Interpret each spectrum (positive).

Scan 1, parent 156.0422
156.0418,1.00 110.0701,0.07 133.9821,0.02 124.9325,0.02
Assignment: Tentative composition C3H11NO4P+. tR 17 s.

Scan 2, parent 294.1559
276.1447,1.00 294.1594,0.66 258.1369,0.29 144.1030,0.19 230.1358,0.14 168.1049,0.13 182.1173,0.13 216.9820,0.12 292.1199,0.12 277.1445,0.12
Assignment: Losses from the precursor: H2O to 276.1447. By mass alone: 144.1030 C7H14NO2+. Candidate ion formulas, none certain: C12H24NO7+ (score 0.44, explains 28%). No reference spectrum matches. tR 24 s.

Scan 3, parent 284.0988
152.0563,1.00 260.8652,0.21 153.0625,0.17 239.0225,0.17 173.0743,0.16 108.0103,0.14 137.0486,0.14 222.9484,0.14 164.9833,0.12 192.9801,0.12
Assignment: Likely formula C10H13N5O5 ([M+H]+, ion C10H14N5O5+). tR 45 s.

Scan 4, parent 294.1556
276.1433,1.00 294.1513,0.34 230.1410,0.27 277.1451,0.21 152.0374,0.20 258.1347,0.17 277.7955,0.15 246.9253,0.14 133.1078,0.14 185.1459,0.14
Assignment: Likely formula C12H23NO7 ([M+H]+, ion C12H24NO7+). Some main peaks are unassigned, so the spectrum may be mixed. tR 47 s.

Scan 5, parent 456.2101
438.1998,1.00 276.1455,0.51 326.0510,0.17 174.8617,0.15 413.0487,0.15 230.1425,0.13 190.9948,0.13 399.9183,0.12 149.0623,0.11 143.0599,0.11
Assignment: Losses from the precursor: H2O to 438.1998, C6H12O6 to 276.1455. No confident formula. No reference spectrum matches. tR 60 s.

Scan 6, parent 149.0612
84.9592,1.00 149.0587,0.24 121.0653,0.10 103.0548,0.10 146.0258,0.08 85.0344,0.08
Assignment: Losses from the precursor: CO to 121.0653. By mass alone: 103.0548 C8H7+. No confident formula. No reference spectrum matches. tR 73 s.

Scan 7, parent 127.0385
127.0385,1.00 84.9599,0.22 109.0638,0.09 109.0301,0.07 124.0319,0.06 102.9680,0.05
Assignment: Tentative composition C6H7O3+. This spectrum alone may not be enough to confirm it. tR 75 s.

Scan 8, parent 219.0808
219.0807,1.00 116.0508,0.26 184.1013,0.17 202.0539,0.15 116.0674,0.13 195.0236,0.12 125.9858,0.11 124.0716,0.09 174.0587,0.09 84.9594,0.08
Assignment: Tentative composition C8H15N2O3S+. This spectrum alone may not be enough to confirm it. tR 102 s.

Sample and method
Source: Mus musculus
MS platform: Bruker impact HD (Q-TOF)
Study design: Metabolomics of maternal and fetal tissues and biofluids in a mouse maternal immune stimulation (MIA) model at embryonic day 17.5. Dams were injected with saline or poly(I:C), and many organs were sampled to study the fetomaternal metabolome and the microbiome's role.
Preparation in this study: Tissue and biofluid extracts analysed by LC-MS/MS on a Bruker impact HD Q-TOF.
Run details: material: fetal liver; time: embryonic day 17.5; treatment: saline (vehicle control)
Title: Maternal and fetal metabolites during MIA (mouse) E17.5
